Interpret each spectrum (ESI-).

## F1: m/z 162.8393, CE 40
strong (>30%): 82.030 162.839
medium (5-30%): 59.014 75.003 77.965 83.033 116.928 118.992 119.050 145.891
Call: Formula: undetermined. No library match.

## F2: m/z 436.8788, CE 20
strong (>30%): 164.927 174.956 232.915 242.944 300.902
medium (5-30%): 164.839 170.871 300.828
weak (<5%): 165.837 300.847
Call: Likely inorganic or metal-containing ion. Estimated probability 0.80.

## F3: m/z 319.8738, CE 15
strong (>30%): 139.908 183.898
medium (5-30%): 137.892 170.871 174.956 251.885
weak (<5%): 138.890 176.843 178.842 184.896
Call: Likely inorganic or metal-containing ion. Estimated probability 0.80.

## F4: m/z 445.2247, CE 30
strong (>30%): 445.224 [C25H33O7- precursor]
medium (5-30%): 401.234 [C24H33O5- loss of CO2]
weak (<5%): 104.953 111.045 112.985 113.024 174.956 245.191 [C17H25O-] 313.181
Call: Tentative composition C25H33O7-. Estimated probability 0.61.

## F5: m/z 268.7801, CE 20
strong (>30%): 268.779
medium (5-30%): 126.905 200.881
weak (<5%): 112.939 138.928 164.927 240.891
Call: Likely inorganic or metal-containing ion. Estimated probability 0.80.

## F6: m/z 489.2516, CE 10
strong (>30%): 489.250 [C27H37O8- precursor]
weak (<5%): 113.024 [C5H5O3-] 175.025 [C6H7O6-] 284.932 352.919 420.907
Call: Tentative composition C27H37O8-. Estimated probability 0.64.
Candidates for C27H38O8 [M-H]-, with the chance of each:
0.18 CC(OC1OC(C(=O)O)C(O)C(O)C1O)C1CCC2C3C=CC4=CC(=O)CCC4(C)C3CCC12C
0.82 none of these

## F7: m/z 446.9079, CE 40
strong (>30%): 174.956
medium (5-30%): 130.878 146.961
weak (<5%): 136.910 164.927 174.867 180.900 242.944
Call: Likely inorganic or metal-containing ion. This scan alone may not settle the call. Estimated probability 0.78.

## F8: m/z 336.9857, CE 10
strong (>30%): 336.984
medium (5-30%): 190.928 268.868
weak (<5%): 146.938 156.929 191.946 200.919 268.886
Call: Likely inorganic or metal-containing ion. Estimated probability 0.80.

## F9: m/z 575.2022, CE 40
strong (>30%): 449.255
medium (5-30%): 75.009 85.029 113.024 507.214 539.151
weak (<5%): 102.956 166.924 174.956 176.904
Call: Low-mass fragments fit 113.024 C5H5O3-, 85.029 C4H5O2-, 75.009 C2H3O3-. Formula: undetermined. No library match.

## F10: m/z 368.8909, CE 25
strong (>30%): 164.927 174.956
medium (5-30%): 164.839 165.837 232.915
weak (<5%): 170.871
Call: Likely inorganic or metal-containing ion. Estimated probability 0.80.

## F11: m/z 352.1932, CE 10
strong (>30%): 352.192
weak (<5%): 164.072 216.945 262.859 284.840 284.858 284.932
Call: Tentative composition C22H26NO3-. This scan alone may not settle the call.

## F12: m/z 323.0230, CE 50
strong (>30%): 228.042 [C13H8O4-•]
medium (5-30%): 79.956 80.964 [HO3S-] 91.018 96.959 [HO4S-] 135.008 146.960 184.052 200.047 [C12H8O3-•] 229.046
Call: Tentatively (5-benzoyl-4-hydroxy-2-methoxyphenyl) hydrogen sulfate, COc1cc(O)c(C(=O)c2ccccc2)cc1OS(=O)(=O)O or a related isomer (C14H12O7S, [M-H]-). Class: Benzene and substituted derivatives. Estimated probability 0.51.
Candidates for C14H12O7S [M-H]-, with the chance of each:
0.30 (5-benzoyl-4-hydroxy-2-methoxyphenyl) hydrogen sulfate, COc1cc(O)c(C(=O)c2ccccc2)cc1OS(=O)(=O)O
0.06 COc1cc(OS(=O)(=O)O)c(C(=O)c2ccccc2)cc1O (in silico)
0.64 none of these

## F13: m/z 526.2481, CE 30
strong (>30%): 446.290 [C26H40NO5- loss of SO3] 526.247 [C26H40NO8S- precursor]
medium (5-30%): 96.959 [HO4S-] 447.294
weak (<5%): 350.200 [C16H32NO5S-] 428.280
Call: Tentative composition C26H40NO8S-. Estimated probability 0.54.

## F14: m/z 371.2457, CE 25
strong (>30%): 83.050 [C5H7O-] 145.051 [C6H9O4-] 243.197 [C14H27O3-] 371.244 [C20H35O6- precursor]
medium (5-30%): 166.924 309.244 [C19H33O3- loss of CH2O3] 353.234 [C20H33O5- loss of H2O]
weak (<5%): 101.060 [C5H9O2-] 174.956 327.164
Call: Likely formula C20H36O6 ([M-H]-, ion C20H35O6-). Estimated probability 0.74.
Candidates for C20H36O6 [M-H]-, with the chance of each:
0.16 CC(C)CCCCCC(=O)OCC(C)(C)COC(=O)CCCCC(=O)O
0.09 6-(2-dodecanoyloxyethoxy)-6-oxohexanoic acid, CCCCCCCCCCCC(=O)OCCOC(=O)CCCCC(=O)O
0.05 3-(4-carboxy-3-methylbutanoyl)oxy-12-methyltridecanoic acid, CC(C)CCCCCCCCC(CC(=O)O)OC(=O)CC(C)CC(=O)O
0.70 none of these

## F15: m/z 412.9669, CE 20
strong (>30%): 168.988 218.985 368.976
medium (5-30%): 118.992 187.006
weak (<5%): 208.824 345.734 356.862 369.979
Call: Neutral losses: CO2 to 368.976. Tentative formulas, best first: C14H11BrClN4O4- (score 0.14, explains 74%). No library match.

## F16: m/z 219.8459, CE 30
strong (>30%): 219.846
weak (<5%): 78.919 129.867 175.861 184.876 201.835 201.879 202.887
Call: Likely inorganic or metal-containing ion. Estimated probability 0.80.

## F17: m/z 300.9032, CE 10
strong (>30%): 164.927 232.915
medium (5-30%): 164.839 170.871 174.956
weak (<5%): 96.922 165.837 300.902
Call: Likely inorganic or metal-containing ion. Estimated probability 0.80.

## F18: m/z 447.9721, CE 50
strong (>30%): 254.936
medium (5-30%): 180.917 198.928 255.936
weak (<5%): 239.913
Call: Likely inorganic or metal-containing ion. Estimated probability 0.80.

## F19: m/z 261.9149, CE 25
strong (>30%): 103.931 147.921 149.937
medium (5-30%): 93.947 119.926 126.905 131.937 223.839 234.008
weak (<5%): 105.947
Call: Likely inorganic or metal-containing ion. Estimated probability 0.80.

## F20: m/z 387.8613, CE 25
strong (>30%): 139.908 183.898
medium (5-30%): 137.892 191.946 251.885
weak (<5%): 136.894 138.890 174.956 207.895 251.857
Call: Likely inorganic or metal-containing ion. Estimated probability 0.80.

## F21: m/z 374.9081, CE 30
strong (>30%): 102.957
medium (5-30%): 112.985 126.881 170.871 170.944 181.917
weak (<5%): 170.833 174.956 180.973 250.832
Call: Likely inorganic or metal-containing ion. Estimated probability 0.80.

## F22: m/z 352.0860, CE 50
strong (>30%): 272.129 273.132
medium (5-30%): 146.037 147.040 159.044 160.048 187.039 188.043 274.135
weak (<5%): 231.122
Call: Likely formula C16H19NO6S ([M-H]-, ion C16H18NO6S-). Much of the strong signal is not assigned to this ion.

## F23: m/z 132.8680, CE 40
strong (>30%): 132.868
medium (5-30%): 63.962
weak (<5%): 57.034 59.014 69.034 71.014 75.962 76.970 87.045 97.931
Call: Formula: undetermined. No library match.

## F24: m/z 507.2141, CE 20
strong (>30%): 507.213 [C25H37ClNaO7- precursor]
medium (5-30%): 449.254 [C25H37O7- loss of ClNa]
weak (<5%): 331.131 450.258
Call: Tentative composition C25H37ClNaO7-. Another ion of the same compound would help confirm this. Estimated probability 0.79.

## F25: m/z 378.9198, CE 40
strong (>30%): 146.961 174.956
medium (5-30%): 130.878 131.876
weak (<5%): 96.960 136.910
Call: Likely inorganic or metal-containing ion. This scan alone may not settle the call. Estimated probability 0.77.

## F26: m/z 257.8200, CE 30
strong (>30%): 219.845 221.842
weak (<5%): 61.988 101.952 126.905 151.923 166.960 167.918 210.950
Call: Likely inorganic or metal-containing ion. Estimated probability 0.80.

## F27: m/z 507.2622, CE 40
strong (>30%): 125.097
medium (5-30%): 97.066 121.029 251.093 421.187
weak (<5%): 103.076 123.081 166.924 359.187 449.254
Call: Tentative formulas, best first: C27H39O9- (score 0.49, explains 93%). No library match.

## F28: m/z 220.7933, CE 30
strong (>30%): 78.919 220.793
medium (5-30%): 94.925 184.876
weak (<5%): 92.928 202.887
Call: Likely inorganic or metal-containing ion. Estimated probability 0.80.

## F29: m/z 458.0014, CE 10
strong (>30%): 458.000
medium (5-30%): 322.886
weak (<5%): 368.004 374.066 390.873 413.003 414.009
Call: Neutral losses: CO2 to 414.009. Tentative formulas, best first: C18H18BrClNO6- (score 0.09, explains 84%). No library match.

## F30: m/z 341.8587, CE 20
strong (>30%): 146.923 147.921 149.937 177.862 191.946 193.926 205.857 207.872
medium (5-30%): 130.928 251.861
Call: Likely inorganic or metal-containing ion. Estimated probability 0.80.

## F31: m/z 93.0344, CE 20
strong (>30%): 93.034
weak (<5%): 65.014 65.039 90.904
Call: Likely formula C6H6O ([M-H]-, ion C6H5O-).

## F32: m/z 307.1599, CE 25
strong (>30%): 199.170 [C12H23O2-]
medium (5-30%): 307.159 [C14H27O5S- precursor]
weak (<5%): 102.957
Call: Tentatively 2-dodecanoyloxyethanesulfonic acid, CCCCCCCCCCCC(=O)OCCS(=O)(=O)O or a related isomer (C14H28O5S, [M-H]-). Estimated probability 0.51.
Candidates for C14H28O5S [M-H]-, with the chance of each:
0.51 2-dodecanoyloxyethanesulfonic acid, CCCCCCCCCCCC(=O)OCCS(=O)(=O)O
0.49 none of these

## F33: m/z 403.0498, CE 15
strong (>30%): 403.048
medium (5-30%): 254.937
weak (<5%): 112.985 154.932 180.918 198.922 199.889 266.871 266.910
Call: Likely inorganic or metal-containing ion. This scan alone may not settle the call. Estimated probability 0.78.

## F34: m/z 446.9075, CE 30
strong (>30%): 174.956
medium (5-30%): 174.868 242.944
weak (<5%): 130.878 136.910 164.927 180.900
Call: Likely inorganic or metal-containing ion. Estimated probability 0.80.

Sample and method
Organism listed for the study: Homo sapiens
Data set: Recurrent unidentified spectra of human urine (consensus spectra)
